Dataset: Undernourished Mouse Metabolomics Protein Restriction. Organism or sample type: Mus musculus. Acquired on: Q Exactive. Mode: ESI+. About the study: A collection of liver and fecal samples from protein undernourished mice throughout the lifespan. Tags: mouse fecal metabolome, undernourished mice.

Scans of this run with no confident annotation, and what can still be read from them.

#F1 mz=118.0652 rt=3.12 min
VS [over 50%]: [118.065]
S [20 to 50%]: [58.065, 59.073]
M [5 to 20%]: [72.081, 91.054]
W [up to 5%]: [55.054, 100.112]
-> Ion formula C8H8N+; adduct and structure open.

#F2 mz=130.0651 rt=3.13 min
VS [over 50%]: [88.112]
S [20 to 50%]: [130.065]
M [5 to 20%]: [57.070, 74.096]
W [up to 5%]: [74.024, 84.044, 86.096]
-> Ion formula probably C9H8N+. May be an in-source fragment.

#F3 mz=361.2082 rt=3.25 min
VS [over 50%]: [74.060 [C3H8NO+], 83.060 [C4H7N2+], 84.044 [C4H6NO+], 86.096 [C5H12N+], 132.102 [C6H14NO2+], 140.071 [C7H10NO2+], 343.196 [C15H27N4O5+]]
S [20 to 50%]: [184.108 [C8H14N3O2+], 212.103 [C9H14N3O3+]]
M [5 to 20%]: [56.050 [C3H6N+], 70.065 [C4H8N+], 84.081 [C5H10N+], 101.071 [C4H9N2O+], 112.076 [C6H10NO+], 167.081 [C8H11N2O2+], 185.092 [C8H13N2O3+], 213.087 [C9H13N2O4+], 230.113 [C9H16N3O4+]]
-> [M+H]+ of C15H28N4O6; a weak lead is Gln-Thr-Leu, CC(C)CC(NC(=O)C(NC(=O)C(N)CCC(N)=O)C(C)O)C(=O)O or something close to it.
Structure candidates for C15H28N4O6 [M+H]+, most likely first: Gln-Thr-Leu, CC(C)CC(NC(=O)C(NC(=O)C(N)CCC(N)=O)C(C)O)C(=O)O (30%); Gln-Thr-Ile, CCC(C)C(NC(=O)C(NC(=O)C(N)CCC(N)=O)C(C)O)C(=O)O (11%); something else (59%)

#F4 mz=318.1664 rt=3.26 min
VS [over 50%]: [86.096 [C5H12N+], 132.102 [C6H14NO2+], 141.066 [C6H9N2O2+], 159.076 [C6H11N2O3+], 187.071 [C7H11N2O4+]]
S [20 to 50%]: [70.065 [C4H8N+], 84.044 [C4H6NO+], 102.055 [C4H8NO2+]]
M [5 to 20%]: [72.081 [C4H10N+], 84.081 [C5H10N+], 88.039 [C3H6NO2+], 96.044 [C5H6NO+], 124.039 [C6H6NO2+], 143.118 [C7H15N2O+], 173.128 [C8H17N2O2+], 189.123 [C8H17N2O3+], 201.123 [C9H17N2O3+], 247.128 [C10H19N2O5+]]
-> [M+H]+ of C13H23N3O6; a weak lead is Gly-Glu-Leu, CC(C)CC(NC(=O)C(CCC(=O)O)NC(=O)CN)C(=O)O or something close to it. Class: Carboxylic acids and derivatives.
Structure candidates for C13H23N3O6 [M+H]+, most likely first: Gly-Glu-Leu, CC(C)CC(NC(=O)C(CCC(=O)O)NC(=O)CN)C(=O)O (33%); Gly-Glu-Ile, CCC(C)C(NC(=O)C(CCC(=O)O)NC(=O)CN)C(=O)O (9%); something else (58%)

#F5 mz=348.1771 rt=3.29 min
VS [over 50%]: [74.060 [C3H8NO+], 86.096 [C5H12N+], 189.087 [C7H13N2O4+], 217.082 [C8H13N2O5+]]
S [20 to 50%]: [70.065 [C4H8N+], 84.044 [C4H6NO+], 126.055 [C6H8NO2+], 129.066 [C5H9N2O2+], 132.102 [C6H14NO2+], 171.076 [C7H11N2O3+]]
M [5 to 20%]: [56.050 [C3H6N+], 60.045 [C2H6NO+], 84.081 [C5H10N+], 101.071 [C4H9N2O+], 110.071 [C5H8N3+], 145.097 [C6H13N2O2+], 154.050 [C7H8NO3+], 247.129 [C10H19N2O5+]]
-> [M+H]+ of C14H25N3O7; a weak lead is Thr-Asp-Ile, CCC(C)C(NC(=O)C(CC(=O)O)NC(=O)C(N)C(C)O)C(=O)O or something close to it. Class: Polypeptides.
Structure candidates for C14H25N3O7 [M+H]+, most likely first: Thr-Asp-Ile, CCC(C)C(NC(=O)C(CC(=O)O)NC(=O)C(N)C(C)O)C(=O)O (29%); Thr-Asp-Leu, CC(C)CC(NC(=O)C(CC(=O)O)NC(=O)C(N)C(C)O)C(=O)O (10%); something else (61%)

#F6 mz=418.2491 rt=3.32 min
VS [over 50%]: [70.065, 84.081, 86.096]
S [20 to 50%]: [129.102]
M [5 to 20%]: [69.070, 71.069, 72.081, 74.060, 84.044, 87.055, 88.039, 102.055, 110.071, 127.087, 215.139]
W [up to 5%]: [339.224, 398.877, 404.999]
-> C17H33N6O6+; most likely C17H32N6O6 as [M+H]+. No structure assigned. What was isolated is the M+1 isotope of that ion.

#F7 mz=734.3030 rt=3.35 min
VS [over 50%]: [70.065 [C4H8N+], 84.081 [C5H10N+], 129.102 [C6H13N2O+]]
S [20 to 50%]: [734.297 [C29H48N7O13S+ (precursor)]]
M [5 to 20%]: [60.045 [C2H6NO+], 84.044 [C4H6NO+], 88.039 [C3H6NO2+], 102.055 [C4H8NO2+], 141.102 [C7H13N2O+], 169.098 [C8H13N2O2+], 209.092 [C10H13N2O3+], 213.086 [C9H13N2O4+], 226.119 [C10H16N3O3+], 240.134 [C11H18N3O3+], 244.129 [C10H18N3O4+]]
W [up to 5%]: [86.096 [C5H12N+], 185.092 [C8H13N2O3+], 195.076 [C9H11N2O3+]]
-> C29H48N7O13S+; most likely C29H47N7O13S as [M+H]+. No structure assigned. Class: Polypeptides.
Structure candidates for C29H47N7O13S [M+H]+, most likely first: CSCCC(NC(=O)C(CC(=O)O)NC(=O)C1CCCN1C(=O)C(CCC(=O)O)NC(=O)C(CCCCN)NC(=O)C(N)CC(=O)O)C(=O)O (in silico) (10%); CSCCC(NC(=O)C(CC(=O)O)NC(=O)C1CCCN1C(=O)C(CCC(=O)O)NC(=O)C(CC(=O)O)NC(=O)C(N)CCCCN)C(=O)O (in silico) (4%); something else (86%)

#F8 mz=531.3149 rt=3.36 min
VS [over 50%]: [84.081 [C5H10N+], 86.096 [C5H12N+], 129.102 [C6H13N2O+], 531.314 [C23H43N6O8+ (precursor)]]
S [20 to 50%]: [70.065 [C4H8N+], 143.118 [C7H15N2O+]]
M [5 to 20%]: [56.050 [C3H6N+], 72.081 [C4H10N+], 84.044 [C4H6NO+], 171.113 [C8H15N2O2+], 209.093 [C10H13N2O3+], 226.119 [C10H16N3O3+], 244.130 [C10H18N3O4+], 246.181 [C11H24N3O3+]]
W [up to 5%]: [110.071, 136.076 [C8H10NO+], 361.207 [C15H29N4O6+], 414.234]
-> C23H43N6O8+; most likely C23H42N6O8 as [M+H]+. No structure assigned. Class: Carboxylic acids and derivatives.
Structure candidates for C23H42N6O8 [M+H]+, most likely first: CC(C)CC(NC(=O)CN)C(=O)NC(CC(=O)O)C(=O)NC(CCCCN)C(=O)NC(C(=O)O)C(C)C (in silico) (15%); something else (85%)

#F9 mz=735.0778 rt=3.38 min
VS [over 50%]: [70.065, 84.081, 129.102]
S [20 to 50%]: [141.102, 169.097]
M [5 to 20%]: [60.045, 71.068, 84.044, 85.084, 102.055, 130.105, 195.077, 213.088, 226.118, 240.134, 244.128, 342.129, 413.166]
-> By mass alone: 169.097 C8H13N2O2+, 141.102 C7H13N2O+, 129.102 C6H13N2O+, 102.055 C4H8NO2+, 84.081 C5H10N+, 84.044 C4H6NO+, 70.065 C4H8N+, 60.045 C2H6NO+.

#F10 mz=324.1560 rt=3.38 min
VS [over 50%]: [120.081 [C8H10N+], 166.086 [C9H12NO2+]]
S [20 to 50%]: [60.045 [C2H6NO+], 131.081 [C5H11N2O2+], 159.076 [C6H11N2O3+], 253.118 [C12H17N2O4+]]
M [5 to 20%]: [70.065 [C4H8N+], 83.060 [C4H7N2+], 84.081 [C5H10N+], 86.060 [C4H8NO+], 86.096 [C5H12N+], 113.071 [C5H9N2O+]]
W [up to 5%]: [74.060 [C3H8NO+], 103.054, 129.102 [C6H13N2O+], 172.076, 207.113 [C11H15N2O2+], 306.144 [C15H20N3O4+]]
-> [M+H]+ of C15H21N3O5; probably Ala-Ser-Phe, CC(N)C(=O)NC(CO)C(=O)NC(Cc1ccccc1)C(=O)O or a near isomer. Class: Polypeptides.
Structure candidates for C15H21N3O5 [M+H]+, most likely first: Ala-Ser-Phe, CC(N)C(=O)NC(CO)C(=O)NC(Cc1ccccc1)C(=O)O (77%); something else (23%)

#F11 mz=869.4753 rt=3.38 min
VS [over 50%]: [70.065 [C4H8N+]]
S [20 to 50%]: [869.473 [C38H65N10O13+ (precursor)]]
M [5 to 20%]: [74.060 [C3H8NO+], 84.044 [C4H6NO+], 84.081 [C5H10N+], 86.096 [C5H12N+], 129.102 [C6H13N2O+], 130.086 [C6H12NO2+], 140.070 [C7H10NO2+], 141.102 [C7H13N2O+], 147.113 [C6H15N2O2+], 169.097 [C8H13N2O2+], 183.149 [C10H19N2O+], 203.102 [C8H15N2O4+], 211.144 [C11H19N2O2+], 231.097 [C9H15N2O5+], 244.166 [C11H22N3O3+]]
W [up to 5%]: [226.156]
-> [M+H]+ of C38H64N10O13; a weak lead is CC(C)CC(NC(=O)C1CCCN1C(=O)C(C)NC(=O)C(CCC(=O)O)NC(=O)C(N)C(C)O)C(=O)NC(CC(N)=O)C(=O)N1CCCC1C(=O)NC(CCCCN)C(=O)O or something close to it. Class: Polypeptides.
Structure candidates for C38H64N10O13 [M+H]+, most likely first: CC(C)CC(NC(=O)C1CCCN1C(=O)C(C)NC(=O)C(CCC(=O)O)NC(=O)C(N)C(C)O)C(=O)NC(CC(N)=O)C(=O)N1CCCC1C(=O)NC(CCCCN)C(=O)O (35%); CCC(C)C(NC(=O)C1CCCN1C(=O)C(C)NC(=O)C(CCC(=O)O)NC(=O)C(N)C(C)O)C(=O)NC(CC(N)=O)C(=O)N1CCCC1C(=O)NC(CCCCN)C(=O)O (in silico) (3%); something else (62%)

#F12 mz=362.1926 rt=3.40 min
VS [over 50%]: [74.060 [C3H8NO+], 84.044 [C4H6NO+], 86.096 [C5H12N+], 140.070 [C7H10NO2+], 203.102 [C8H15N2O4+], 231.097 [C9H15N2O5+]]
S [20 to 50%]: [56.050 [C3H6N+], 70.065 [C4H8N+], 101.071 [C4H9N2O+], 102.055 [C4H8NO2+], 132.102 [C6H14NO2+], 168.066 [C8H10NO3+], 185.092 [C8H13N2O3+]]
M [5 to 20%]: [84.081 [C5H10N+], 112.076 [C6H10NO+], 129.102 [C6H13N2O+], 159.077 [C6H11N2O3+], 243.134 [C11H19N2O4+]]
-> [M+H]+ of C15H27N3O7; a weak lead is Thr-Glu-Ile, CCC(C)C(NC(=O)C(CCC(=O)O)NC(=O)C(N)C(C)O)C(=O)O or something close to it. Class: Polypeptides.
Structure candidates for C15H27N3O7 [M+H]+, most likely first: Thr-Glu-Leu, CC(C)CC(NC(=O)C(CCC(=O)O)NC(=O)C(N)C(C)O)C(=O)O (25%); Thr-Glu-Ile, CCC(C)C(NC(=O)C(CCC(=O)O)NC(=O)C(N)C(C)O)C(=O)O (9%); something else (66%)

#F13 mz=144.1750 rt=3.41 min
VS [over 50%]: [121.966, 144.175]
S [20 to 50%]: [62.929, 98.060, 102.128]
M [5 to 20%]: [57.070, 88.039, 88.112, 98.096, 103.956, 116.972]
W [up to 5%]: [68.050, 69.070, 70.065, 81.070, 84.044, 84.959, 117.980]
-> Ion formula C9H22N+; adduct and structure open. This scan alone may not settle the call.

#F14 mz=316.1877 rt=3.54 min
VS [over 50%]: [70.065 [C4H8N+], 86.096 [C5H12N+], 116.070 [C5H10NO2+]]
S [20 to 50%]: [173.128 [C8H17N2O2+]]
M [5 to 20%]: [60.044 [C2H6NO+], 69.070 [C5H9+], 84.081 [C5H10N+], 87.055 [C3H7N2O+], 102.091 [C5H12NO+], 129.102 [C6H13N2O+], 139.112 [C9H15O+], 157.097 [C7H13N2O2+], 185.092 [C8H13N2O3+], 199.180 [C11H23N2O+], 201.122 [C9H17N2O3+], 203.127 [C10H19O4+], 216.122 [C10H18NO4+], 229.154 [C11H21N2O3+]]
-> [M+H]+ of C14H25N3O5; a weak lead is Leu-Ser-Pro, CC(C)CC(N)C(=O)NC(CO)C(=O)N1CCCC1C(=O)O or something close to it.
Structure candidates for C14H25N3O5 [M+H]+, most likely first: Ser-Ile-Pro, CCC(C)C(NC(=O)C(N)CO)C(=O)N1CCCC1C(=O)O (5%); Ser-Leu-Pro, CC(C)CC(NC(=O)C(N)CO)C(=O)N1CCCC1C(=O)O (4%); Leu-Ser-Pro, CC(C)CC(N)C(=O)NC(CO)C(=O)N1CCCC1C(=O)O (3%); something else (88%)

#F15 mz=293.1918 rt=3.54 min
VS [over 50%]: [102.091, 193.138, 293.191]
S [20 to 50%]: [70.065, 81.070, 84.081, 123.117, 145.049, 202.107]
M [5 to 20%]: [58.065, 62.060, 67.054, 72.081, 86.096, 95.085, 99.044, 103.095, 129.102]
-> By mass alone: 123.117 C9H15+, 95.085 C7H11+, 86.096 C5H12N+, 84.081 C5H10N+, 81.070 C6H9+, 72.081 C4H10N+, 70.065 C4H8N+, 67.054 C5H7+, 62.060 C2H8NO+, 58.065 C3H8N+.

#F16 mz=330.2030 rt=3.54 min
VS [over 50%]: [70.065 [C4H8N+]]
S [20 to 50%]: [86.096 [C5H12N+], 116.070 [C5H10NO2+], 229.155 [C11H21N2O3+]]
M [5 to 20%]: [72.081 [C4H10N+], 74.060 [C3H8NO+], 84.044 [C4H6NO+], 84.081 [C5H10N+], 120.081 [C8H10N+], 171.113 [C8H15N2O2+], 187.144 [C9H19N2O2+], 199.108 [C9H15N2O3+], 215.139 [C10H19N2O3+], 330.201 [C15H28N3O5+ (precursor)]]
W [up to 5%]: [121.084, 129.102 [C6H13N2O+], 132.102, 153.103 [C8H13N2O+]]
-> C15H28N3O5+; most likely C15H27N3O5 as [M+H]+. No structure assigned. Class: Carboxylic acids and derivatives.
Structure candidates for C15H27N3O5 [M+H]+, most likely first: Thr-Ile-Pro, CCC(C)C(NC(=O)C(N)C(C)O)C(=O)N1CCCC1C(=O)O (18%); Thr-Pro-Ile, CCC(C)C(NC(=O)C1CCCN1C(=O)C(N)C(C)O)C(=O)O (4%); something else (78%)

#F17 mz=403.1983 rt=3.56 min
VS [over 50%]: [70.065 [C4H8N+]]
S [20 to 50%]: [72.081 [C4H10N+], 86.096 [C5H12N+], 125.071 [C6H9N2O+], 159.091 [C10H11N2+], 284.139 [C16H18N3O2+]]
M [5 to 20%]: [55.054 [C4H7+], 74.060 [C3H8NO+], 84.044 [C4H6NO+], 84.081 [C5H10N+], 102.055 [C4H8NO2+], 129.102 [C6H13N2O+], 130.065 [C9H8N+], 132.081 [C9H10N+], 143.117 [C7H15N2O+], 229.155 [C11H21N2O3+], 256.144 [C15H18N3O+], 403.200 [C20H27N4O5+ (precursor)]]
-> [M+H]+ of C20H26N4O5; probably CC(O)C(NC(=O)C(Cc1c[nH]c2ccccc12)NC(=O)C1CCCN1)C(=O)O or a near isomer. Class: Carboxylic acids and derivatives.
Structure candidates for C20H26N4O5 [M+H]+, most likely first: CC(O)C(NC(=O)C(Cc1c[nH]c2ccccc12)NC(=O)C1CCCN1)C(=O)O (74%); something else (26%)

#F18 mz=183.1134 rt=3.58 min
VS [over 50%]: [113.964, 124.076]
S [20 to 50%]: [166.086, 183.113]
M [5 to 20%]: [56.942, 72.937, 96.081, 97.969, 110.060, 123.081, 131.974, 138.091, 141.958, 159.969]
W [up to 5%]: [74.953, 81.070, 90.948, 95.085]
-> Ion formula C9H15N2O2+; adduct and structure open. This scan alone may not settle the call.

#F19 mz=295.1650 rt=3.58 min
VS [over 50%]: [120.081 [C8H10N+]]
S [20 to 50%]: [84.044 [C4H6NO+], 166.086 [C9H12NO2+]]
M [5 to 20%]: [103.054 [C8H7+], 130.050 [C5H8NO3+], 136.076 [C8H10NO+], 186.091 [C12H12NO+], 232.097 [C13H14NO3+]]
W [up to 5%]: [91.054, 107.049, 119.049, 131.049, 149.059, 278.102]
-> C15H23N2O4+; most likely C15H22N2O4 as [M+H]+. No structure assigned. Class: Carboxylic acids and derivatives.
Structure candidates for C15H22N2O4 [M+H]+, most likely first: 2-(6-aminohexanoylamino)-3-(4-hydroxyphenyl)propanoic acid, NCCCCCC(=O)NC(Cc1ccc(O)cc1)C(=O)O (14%); H-Leu-Tyr-OH, CC(C)CC(N)C(=O)NC(Cc1ccc(O)cc1)C(=O)O (13%); Ile-Tyr, CCC(C)C(N)C(=O)NC(Cc1ccc(O)cc1)C(=O)O (4%); something else (69%)

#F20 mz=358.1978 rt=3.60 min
VS [over 50%]: [70.065 [C4H8N+]]
M [5 to 20%]: [84.044 [C4H6NO+], 86.096 [C5H12N+], 116.071 [C5H10NO2+], 199.108 [C9H15N2O3+], 227.102 [C10H15N2O4+], 243.134 [C11H19N2O4+], 358.195 [C16H28N3O6+ (precursor)]]
W [up to 5%]: [84.081, 102.055, 129.102, 132.102, 197.128 [C10H17N2O2+], 215.139]
-> [M+H]+ of C16H27N3O6; a weak lead is Ile-Glu-Pro, CCC(C)C(N)C(=O)NC(CCC(=O)O)C(=O)N1CCCC1C(=O)O or something close to it. Class: Carboxylic acids and derivatives.
Structure candidates for C16H27N3O6 [M+H]+, most likely first: Glu-Leu-Pro, CC(C)CC(NC(=O)C(N)CCC(=O)O)C(=O)N1CCCC1C(=O)O (9%); Ile-Glu-Pro, CCC(C)C(N)C(=O)NC(CCC(=O)O)C(=O)N1CCCC1C(=O)O (5%); Leu-Glu-Pro, CC(C)CC(N)C(=O)NC(CCC(=O)O)C(=O)N1CCCC1C(=O)O (4%); Glu-Ile-Pro, CCC(C)C(NC(=O)C(N)CCC(=O)O)C(=O)N1CCCC1C(=O)O (3%); something else (79%)

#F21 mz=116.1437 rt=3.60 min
VS [over 50%]: [116.143 [C7H18N+ (precursor)]]
S [20 to 50%]: [74.096 [C4H12N+]]
M [5 to 20%]: [70.065]
W [up to 5%]: [57.070, 72.081 [C4H10N+], 98.096]
-> C7H18N+; most likely C7H17N as [M+H]+. No structure assigned. Class: Organonitrogen compounds.
Structure candidates for C7H17N [M+H]+, most likely first: Butylisopropylamine, CCCCNC(C)C (17%); methanidyl(dipropyl)azanium, [CH2-][NH+](CCC)CCC (3%); something else (80%)

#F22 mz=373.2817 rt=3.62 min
VS [over 50%]: [84.081 [C5H10N+], 129.102 [C6H13N2O+]]
S [20 to 50%]: [86.096 [C5H12N+], 373.280 [C18H37N4O4+ (precursor)]]
M [5 to 20%]: [70.065 [C4H8N+], 197.165 [C11H21N2O+]]
W [up to 5%]: [56.050, 72.081 [C4H10N+], 84.045, 101.107 [C5H13N2+], 242.185, 245.185]
-> [M+H]+ of C18H36N4O4; a weak lead is Leu-Lys-Leu, CC(C)CC(N)C(=O)NC(CCCCN)C(=O)NC(CC(C)C)C(=O)O or something close to it. Class: Polypeptides.

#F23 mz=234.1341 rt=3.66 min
VS [over 50%]: [104.071 [C4H10NO2+]]
S [20 to 50%]: [234.133 [C10H20NO5+ (precursor)]]
M [5 to 20%]: [57.070 [C4H9+], 72.044 [C3H6NO+], 85.065 [C5H9O+], 87.044 [C4H7O2+], 88.039 [C3H6NO2+], 124.076 [C7H10NO+], 184.097 [C9H14NO3+], 198.112 [C10H16NO3+], 202.107 [C9H16NO4+], 216.122 [C10H18NO4+]]
W [up to 5%]: [59.049 [C3H7O+], 70.028 [C3H4NO+], 95.049 [C6H7O+], 98.023, 103.075, 130.050 [C5H8NO3+]]
-> Tentatively Methyl pantothenate, COC(=O)CCNC(=O)C(O)C(C)(C)CO (C10H19NO5, [M+H]+). Class: Carboxylic acids and derivatives.
Structure candidates for C10H19NO5 [M+H]+, most likely first: Methyl pantothenate, COC(=O)CCNC(=O)C(O)C(C)(C)CO (64%); something else (36%)

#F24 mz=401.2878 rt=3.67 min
VS [over 50%]: [70.065 [C4H8N+], 401.286 [C18H37N6O4+ (precursor)]]
S [20 to 50%]: [86.096 [C5H12N+]]
M [5 to 20%]: [60.056, 71.049 [C4H7O+], 72.081 [C4H10N+], 84.044 [C4H6NO+], 84.081 [C5H10N+], 112.087 [C5H10N3+], 116.071 [C5H10NO2+], 129.102 [C6H13N2O+], 183.149 [C10H19N2O+], 225.171 [C11H21N4O+], 229.155 [C11H21N2O3+], 288.202 [C12H26N5O3+]]
W [up to 5%]: [56.050 [C3H6N+], 115.086, 140.082 [C6H10N3O+]]
-> [M+H]+ of C18H36N6O4; probably isoleucylleucylarginine, CCC(C)C(N)C(=O)NC(CC(C)C)C(=O)NC(CCCN=C(N)N)C(=O)O or a near isomer. Class: Polypeptides.

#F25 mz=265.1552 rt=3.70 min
VS [over 50%]: [72.081 [C4H10N+]]
M [5 to 20%]: [55.054 [C4H7+], 120.081 [C8H10N+], 166.086 [C9H12NO2+], 265.155 [C14H21N2O3+ (precursor)]]
W [up to 5%]: [56.050, 86.096, 122.071]
-> [M+H]+ of C14H20N2O3; probably Valylphenylalanine, CC(C)C(N)C(=O)NC(Cc1ccccc1)C(=O)O or a near isomer. Class: Carboxylic acids and derivatives.
Structure candidates for C14H20N2O3 [M+H]+, most likely first: Valylphenylalanine, CC(C)C(N)C(=O)NC(Cc1ccccc1)C(=O)O (77%); something else (23%)
